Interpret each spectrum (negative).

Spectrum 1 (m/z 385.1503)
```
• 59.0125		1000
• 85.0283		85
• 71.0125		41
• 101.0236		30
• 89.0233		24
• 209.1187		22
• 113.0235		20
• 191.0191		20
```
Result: Tentative composition C18H25O9-. This spectrum alone may not be enough to confirm it. CE 27.5.

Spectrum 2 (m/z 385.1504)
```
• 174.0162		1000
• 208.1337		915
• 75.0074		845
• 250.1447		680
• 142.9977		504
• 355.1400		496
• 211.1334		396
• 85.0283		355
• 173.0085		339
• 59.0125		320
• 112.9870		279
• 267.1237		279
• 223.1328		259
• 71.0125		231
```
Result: Tentative composition C18H25O9-. CE 27.5.

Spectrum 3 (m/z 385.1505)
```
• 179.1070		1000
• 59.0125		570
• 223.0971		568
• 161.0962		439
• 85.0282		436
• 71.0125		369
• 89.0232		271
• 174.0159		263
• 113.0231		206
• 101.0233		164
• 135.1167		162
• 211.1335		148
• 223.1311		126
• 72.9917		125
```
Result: Tentative formulas, best first: C19H21N4O5- (score 0.10, explains 89%). CE 27.5.

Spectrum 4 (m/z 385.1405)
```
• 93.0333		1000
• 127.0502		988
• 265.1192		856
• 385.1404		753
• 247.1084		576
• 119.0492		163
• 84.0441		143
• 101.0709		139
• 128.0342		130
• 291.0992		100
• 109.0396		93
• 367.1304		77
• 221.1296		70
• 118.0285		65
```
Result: Likely formula C20H22N2O6 ([M-H]-, ion C20H21N2O6-). CE 27.5.

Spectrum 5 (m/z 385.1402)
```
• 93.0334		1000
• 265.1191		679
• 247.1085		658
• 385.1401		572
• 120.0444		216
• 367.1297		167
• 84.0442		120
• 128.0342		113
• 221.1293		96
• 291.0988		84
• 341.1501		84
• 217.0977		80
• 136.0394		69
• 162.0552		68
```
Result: Likely formula C20H22N2O6 ([M-H]-, ion C20H21N2O6-). CE 27.5.

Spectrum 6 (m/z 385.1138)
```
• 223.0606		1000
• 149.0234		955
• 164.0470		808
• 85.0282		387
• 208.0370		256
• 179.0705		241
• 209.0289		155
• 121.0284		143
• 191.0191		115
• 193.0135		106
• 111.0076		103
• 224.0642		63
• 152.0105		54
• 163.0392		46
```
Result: Tentative composition C17H21O10-. This spectrum alone may not be enough to confirm it. CE 27.5.

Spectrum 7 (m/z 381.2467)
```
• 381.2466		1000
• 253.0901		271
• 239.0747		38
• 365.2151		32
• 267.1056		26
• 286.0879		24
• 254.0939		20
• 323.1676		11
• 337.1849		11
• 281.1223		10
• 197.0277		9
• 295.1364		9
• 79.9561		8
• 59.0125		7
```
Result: Likely formula C22H38O3S ([M-H]-, ion C22H37O3S-). CE 27.5.

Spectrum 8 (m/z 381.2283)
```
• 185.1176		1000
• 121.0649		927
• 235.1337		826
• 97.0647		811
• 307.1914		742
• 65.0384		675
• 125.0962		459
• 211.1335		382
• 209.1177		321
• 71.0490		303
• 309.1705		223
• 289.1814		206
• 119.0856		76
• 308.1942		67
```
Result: The ion is C21H33O6-. CE 27.5.

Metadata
Source given for the study: Cucurbita moschata
Instrument: Q Exactive
Title: Reference metabolome of Cucurbita moschata, several tissues, redundant spectra removed
